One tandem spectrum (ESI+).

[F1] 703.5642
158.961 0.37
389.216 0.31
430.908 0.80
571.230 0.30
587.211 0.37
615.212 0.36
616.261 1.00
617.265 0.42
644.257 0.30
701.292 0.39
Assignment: Tentative composition C42H80KO5+. This ion alone may not settle the call. Elutes at 9.5 min.

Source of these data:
Organism: Cyanobacteria
Mass spectrometer: maXis
Preparation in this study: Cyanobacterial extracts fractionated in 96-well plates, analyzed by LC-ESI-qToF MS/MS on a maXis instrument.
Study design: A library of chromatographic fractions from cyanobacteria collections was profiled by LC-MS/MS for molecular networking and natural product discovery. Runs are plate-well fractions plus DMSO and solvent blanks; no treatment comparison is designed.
Method: LC-ESI-qToF MS/MS, maXis
Data set: Cyanobacteria
